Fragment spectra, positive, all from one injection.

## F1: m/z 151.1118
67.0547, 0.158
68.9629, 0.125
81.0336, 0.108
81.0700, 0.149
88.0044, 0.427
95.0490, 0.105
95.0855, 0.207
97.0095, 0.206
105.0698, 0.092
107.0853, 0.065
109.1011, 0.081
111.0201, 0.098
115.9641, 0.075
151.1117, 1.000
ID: The ion is C10H15O+. Elutes at 6.4 min.
Peak formulas, by exact mass: 67.0547 = C5H7+ | 81.0336 = C5H5O+ | 81.0700 = C6H9+ | 95.0490 = C6H7O+ | 95.0855 = C7H11+ | 105.0698 = C8H9+ | 107.0853 = C8H11+ | 109.1011 = C8H13+ | 151.1117 = C10H15O+ (precursor)

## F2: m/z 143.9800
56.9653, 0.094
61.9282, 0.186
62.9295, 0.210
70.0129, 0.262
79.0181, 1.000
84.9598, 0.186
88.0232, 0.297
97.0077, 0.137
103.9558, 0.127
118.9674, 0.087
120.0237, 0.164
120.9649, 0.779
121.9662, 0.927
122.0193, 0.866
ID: Reads as inorganic or metal-containing ion. Elutes at 6.3 min.

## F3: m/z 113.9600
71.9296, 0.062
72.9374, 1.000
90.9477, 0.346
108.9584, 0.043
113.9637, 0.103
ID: Reads as inorganic or metal-containing ion. Elutes at 6.0 min.

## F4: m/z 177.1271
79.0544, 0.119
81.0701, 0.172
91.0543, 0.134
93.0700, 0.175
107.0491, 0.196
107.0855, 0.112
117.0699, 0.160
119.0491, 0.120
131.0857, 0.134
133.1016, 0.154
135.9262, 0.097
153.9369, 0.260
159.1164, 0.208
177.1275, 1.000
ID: The ion is C12H17O+. Elutes at 6.4 min.
Peak formulas, by exact mass: 79.0544 = C6H7+ | 81.0701 = C6H9+ | 91.0543 = C7H7+ | 93.0700 = C7H9+ | 107.0491 = C7H7O+ | 107.0855 = C8H11+ | 117.0699 = C9H9+ | 119.0491 = C8H7O+ | 131.0857 = C10H11+ | 133.1016 = C10H13+ | 159.1164 = C12H15+ | 177.1275 = C12H17O+ (precursor)

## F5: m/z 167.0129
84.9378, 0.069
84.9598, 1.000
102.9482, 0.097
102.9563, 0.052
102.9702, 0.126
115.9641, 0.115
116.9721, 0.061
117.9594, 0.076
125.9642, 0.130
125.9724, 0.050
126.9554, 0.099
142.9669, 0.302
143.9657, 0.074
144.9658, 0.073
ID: Reads as inorganic or metal-containing ion. Elutes at 6.3 min.

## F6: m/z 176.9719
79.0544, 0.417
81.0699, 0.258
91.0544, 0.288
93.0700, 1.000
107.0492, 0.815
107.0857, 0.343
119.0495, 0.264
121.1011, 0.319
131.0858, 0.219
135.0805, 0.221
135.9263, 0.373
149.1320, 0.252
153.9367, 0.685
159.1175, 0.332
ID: Reads as inorganic or metal-containing ion. A better scan would help confirm this. Elutes at 6.2 min.

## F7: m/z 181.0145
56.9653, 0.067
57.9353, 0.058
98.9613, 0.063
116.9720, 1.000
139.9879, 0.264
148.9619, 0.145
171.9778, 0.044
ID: Reads as inorganic or metal-containing ion. Elutes at 6.1 min.

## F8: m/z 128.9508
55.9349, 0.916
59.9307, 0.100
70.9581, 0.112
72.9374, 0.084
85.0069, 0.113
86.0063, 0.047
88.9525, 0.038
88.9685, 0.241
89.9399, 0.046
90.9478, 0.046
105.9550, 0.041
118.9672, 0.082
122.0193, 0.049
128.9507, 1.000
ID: Reads as inorganic or metal-containing ion. Elutes at 6.0 min.

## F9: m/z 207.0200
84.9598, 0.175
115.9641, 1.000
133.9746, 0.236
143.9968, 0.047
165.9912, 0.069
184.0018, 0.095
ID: Reads as inorganic or metal-containing ion. Elutes at 6.3 min.

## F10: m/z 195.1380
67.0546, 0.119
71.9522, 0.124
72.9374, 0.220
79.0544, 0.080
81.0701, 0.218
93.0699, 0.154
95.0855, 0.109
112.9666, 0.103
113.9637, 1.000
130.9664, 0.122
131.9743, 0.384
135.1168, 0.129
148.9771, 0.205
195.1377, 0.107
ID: C12H19O2+; most likely C12H18O2 as [M+H]+. No structure assigned. Much of the strong signal is not assigned to this ion. Elutes at 6.4 min.

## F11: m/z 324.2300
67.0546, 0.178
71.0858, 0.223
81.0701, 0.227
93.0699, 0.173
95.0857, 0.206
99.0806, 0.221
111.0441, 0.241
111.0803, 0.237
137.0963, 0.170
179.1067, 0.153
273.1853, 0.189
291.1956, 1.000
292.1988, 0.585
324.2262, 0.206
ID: Low-mass fragments fit 137.0963 C9H13O+, 111.0803 C7H11O+, 111.0441 C6H7O2+, 99.0806 C6H11O+, 95.0857 C7H11+, 93.0699 C7H9+, 81.0701 C6H9+, 71.0858 C5H11+, 67.0546 C5H7+. Elutes at 6.0 min.

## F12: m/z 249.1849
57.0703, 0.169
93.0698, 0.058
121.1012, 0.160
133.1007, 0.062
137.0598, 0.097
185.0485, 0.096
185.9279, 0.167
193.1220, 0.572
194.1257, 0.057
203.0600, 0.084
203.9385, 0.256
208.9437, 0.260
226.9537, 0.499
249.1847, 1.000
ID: Tentatively 3',5'-Bis(tert-butyl)-4'-hydroxyacetophenone, CC(=O)c1cc(C(C)(C)C)c(O)c(C(C)(C)C)c1 (C16H24O2, [M+H]+). Elutes at 6.3 min.

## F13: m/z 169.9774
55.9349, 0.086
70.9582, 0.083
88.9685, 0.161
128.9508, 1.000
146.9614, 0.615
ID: Reads as inorganic or metal-containing ion. Elutes at 6.1 min.

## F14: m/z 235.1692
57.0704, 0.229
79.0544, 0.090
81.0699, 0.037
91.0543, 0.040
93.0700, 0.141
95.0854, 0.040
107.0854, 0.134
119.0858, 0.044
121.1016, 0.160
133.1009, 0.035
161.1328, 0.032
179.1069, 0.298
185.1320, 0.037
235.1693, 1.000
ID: C15H23O2+; most likely C15H22O2 as [M+H]+. No structure assigned. A better scan would help confirm this. Elutes at 6.3 min.
Peak formulas, by exact mass: 57.0704 = C4H9+ | 79.0544 = C6H7+ | 81.0699 = C6H9+ | 91.0543 = C7H7+ | 93.0700 = C7H9+ | 95.0854 = C7H11+ | 107.0854 = C8H11+ | 119.0858 = C9H11+ | 121.1016 = C9H13+ | 133.1009 = C10H13+ | 161.1328 = C12H17+ | 179.1069 = C11H15O2+ | 185.1320 = C14H17+ | 235.1693 = C15H23O2+ (precursor)
Possible structures for C15H22O2 [M+H]+ (probability): 3,5-Di-tert-butylbenzoic acid, CC(C)(C)c1cc(C(=O)O)cc(C(C)(C)C)c1: 0.07 | 3,5-Ditert-butyl-4-hydroxybenzaldehyde, CC(C)(C)c1cc(C=O)cc(C(C)(C)C)c1O: 0.07 | 3,5-Di-tert-butylsalicylaldehyde, CC(C)(C)c1cc(C=O)c(O)c(C(C)(C)C)c1: 0.04 | not listed: 0.82

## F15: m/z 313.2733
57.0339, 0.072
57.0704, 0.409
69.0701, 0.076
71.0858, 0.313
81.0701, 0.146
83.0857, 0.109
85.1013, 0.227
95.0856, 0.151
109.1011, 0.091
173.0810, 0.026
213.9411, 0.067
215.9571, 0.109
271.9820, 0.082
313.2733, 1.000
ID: Likely the lipid MG 16:0 (C19H38O4, [M+H-H2O]+). Elutes at 6.1 min.
Peak formulas, by exact mass: 57.0339 = C3H5O+ | 57.0704 = C4H9+ | 69.0701 = C5H9+ | 71.0858 = C5H11+ | 81.0701 = C6H9+ | 83.0857 = C6H11+ | 85.1013 = C6H13+ | 95.0856 = C7H11+ | 109.1011 = C8H13+ | 313.2733 = C19H37O3+ (precursor)

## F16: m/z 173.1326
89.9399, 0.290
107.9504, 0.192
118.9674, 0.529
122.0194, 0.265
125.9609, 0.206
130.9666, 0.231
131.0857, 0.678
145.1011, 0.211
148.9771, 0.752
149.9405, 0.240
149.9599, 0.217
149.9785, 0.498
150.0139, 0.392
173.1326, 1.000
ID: The ion is C13H17+. A better scan would help confirm this. Much of the strong signal is not assigned to this ion. Elutes at 6.4 min.

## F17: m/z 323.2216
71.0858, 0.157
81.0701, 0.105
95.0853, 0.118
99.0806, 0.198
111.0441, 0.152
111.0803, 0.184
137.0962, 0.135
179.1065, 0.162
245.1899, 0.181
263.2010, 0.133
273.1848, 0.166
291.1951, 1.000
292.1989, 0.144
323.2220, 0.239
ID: C19H31O4+; most likely C19H30O4 as [M+H]+. No structure assigned. Class: Fatty Acyls. Elutes at 6.0 min.
Peak formulas, by exact mass: 71.0858 = C5H11+ | 81.0701 = C6H9+ | 95.0853 = C7H11+ | 99.0806 = C6H11O+ | 111.0441 = C6H7O2+ | 111.0803 = C7H11O+ | 137.0962 = C9H13O+ | 179.1065 = C11H15O2+ | 245.1899 = C17H25O+ | 263.2010 = C17H27O2+ | 273.1848 = C18H25O2+ | 291.1951 = C18H27O3+ | 323.2220 = C19H31O4+ (precursor)

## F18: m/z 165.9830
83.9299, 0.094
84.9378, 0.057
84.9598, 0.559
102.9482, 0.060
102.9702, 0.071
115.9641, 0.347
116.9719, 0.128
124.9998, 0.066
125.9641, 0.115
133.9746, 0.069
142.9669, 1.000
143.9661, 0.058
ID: Reads as inorganic or metal-containing ion. Elutes at 6.2 min.

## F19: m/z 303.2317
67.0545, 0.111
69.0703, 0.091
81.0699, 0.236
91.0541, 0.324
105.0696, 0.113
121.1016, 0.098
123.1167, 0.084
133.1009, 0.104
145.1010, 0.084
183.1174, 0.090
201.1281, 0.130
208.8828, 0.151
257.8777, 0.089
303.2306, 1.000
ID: The ion is C20H31O2+. Elutes at 6.3 min.
Peak formulas, by exact mass: 67.0545 = C5H7+ | 69.0703 = C5H9+ | 81.0699 = C6H9+ | 91.0541 = C7H7+ | 105.0696 = C8H9+ | 121.1016 = C9H13+ | 123.1167 = C9H15+ | 133.1009 = C10H13+ | 145.1010 = C11H13+ | 201.1281 = C14H17O+ | 303.2306 = C20H31O2+ (precursor)

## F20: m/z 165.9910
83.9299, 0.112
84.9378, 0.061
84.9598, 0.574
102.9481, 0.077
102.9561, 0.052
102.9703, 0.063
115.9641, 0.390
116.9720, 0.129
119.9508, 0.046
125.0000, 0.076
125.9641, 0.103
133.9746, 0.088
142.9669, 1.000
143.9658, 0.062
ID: Reads as inorganic or metal-containing ion. Elutes at 6.3 min.

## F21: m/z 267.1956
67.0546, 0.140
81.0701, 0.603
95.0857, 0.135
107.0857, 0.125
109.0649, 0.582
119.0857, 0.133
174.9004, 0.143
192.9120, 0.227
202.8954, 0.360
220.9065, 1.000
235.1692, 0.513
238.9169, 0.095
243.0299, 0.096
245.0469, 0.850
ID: The ion is C16H27O3+. A better scan would help confirm this. Much of the strong signal is not assigned to this ion. Elutes at 6.4 min.

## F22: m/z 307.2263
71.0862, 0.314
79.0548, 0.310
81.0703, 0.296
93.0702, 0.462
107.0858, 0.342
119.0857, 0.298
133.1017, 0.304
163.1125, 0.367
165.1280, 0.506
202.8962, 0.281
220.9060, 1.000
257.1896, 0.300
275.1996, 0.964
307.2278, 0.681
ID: The ion is C19H31O3+. A better scan would help confirm this. Elutes at 6.1 min.
Peak formulas, by exact mass: 71.0862 = C5H11+ | 79.0548 = C6H7+ | 81.0703 = C6H9+ | 93.0702 = C7H9+ | 107.0858 = C8H11+ | 119.0857 = C9H11+ | 133.1017 = C10H13+ | 163.1125 = C11H15O+ | 165.1280 = C11H17O+ | 257.1896 = C18H25O+ | 275.1996 = C18H27O2+ | 307.2278 = C19H31O3+ (precursor)

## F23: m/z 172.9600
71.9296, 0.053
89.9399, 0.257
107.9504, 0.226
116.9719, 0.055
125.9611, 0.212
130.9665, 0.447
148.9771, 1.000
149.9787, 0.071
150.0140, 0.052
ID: Reads as inorganic or metal-containing ion. Elutes at 6.1 min.

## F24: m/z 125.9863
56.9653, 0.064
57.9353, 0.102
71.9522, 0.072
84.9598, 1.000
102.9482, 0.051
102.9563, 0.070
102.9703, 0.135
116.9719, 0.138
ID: Reads as inorganic or metal-containing ion. Elutes at 6.3 min.

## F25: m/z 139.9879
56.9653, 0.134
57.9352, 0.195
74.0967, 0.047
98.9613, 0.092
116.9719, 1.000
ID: Reads as inorganic or metal-containing ion. Elutes at 6.4 min.

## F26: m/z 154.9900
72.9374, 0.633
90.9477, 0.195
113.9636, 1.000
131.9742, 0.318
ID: Reads as inorganic or metal-containing ion. Elutes at 6.4 min.

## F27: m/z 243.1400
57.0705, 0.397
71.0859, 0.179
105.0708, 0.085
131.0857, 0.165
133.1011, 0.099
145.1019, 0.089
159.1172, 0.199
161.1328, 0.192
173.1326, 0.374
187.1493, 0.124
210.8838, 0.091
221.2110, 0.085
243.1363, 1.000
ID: Low-mass fragments fit 173.1326 C13H17+, 161.1328 C12H17+, 159.1172 C12H15+, 131.0857 C10H11+, 71.0859 C5H11+, 57.0705 C4H9+. Elutes at 6.1 min.

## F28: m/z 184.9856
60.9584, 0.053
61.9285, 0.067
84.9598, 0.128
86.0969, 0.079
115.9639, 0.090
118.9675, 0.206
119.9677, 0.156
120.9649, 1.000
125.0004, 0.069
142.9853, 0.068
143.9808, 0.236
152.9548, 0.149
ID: Reads as inorganic or metal-containing ion. Elutes at 6.0 min.

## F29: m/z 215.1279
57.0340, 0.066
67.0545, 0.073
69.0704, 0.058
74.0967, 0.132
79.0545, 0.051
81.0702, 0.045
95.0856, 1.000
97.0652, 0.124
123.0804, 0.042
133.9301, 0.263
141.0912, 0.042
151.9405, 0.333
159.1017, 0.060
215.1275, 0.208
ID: Best ion formula, uncertain: C11H19O4+. Elutes at 6.3 min.
Peak formulas, by exact mass: 57.0340 = C3H5O+ | 67.0545 = C5H7+ | 69.0704 = C5H9+ | 79.0545 = C6H7+ | 81.0702 = C6H9+ | 95.0856 = C7H11+ | 97.0652 = C6H9O+ | 123.0804 = C8H11O+ | 141.0912 = C8H13O2+ | 159.1017 = C8H15O3+ | 215.1275 = C11H19O4+ (precursor)

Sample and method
Sample origin: Mus musculus
Mass spectrometer: Q Exactive
Extract: methanol-water (1:1)
Sex: female
Method: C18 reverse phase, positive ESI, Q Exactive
Data set: ABX 3D Mouse Plates 17-21
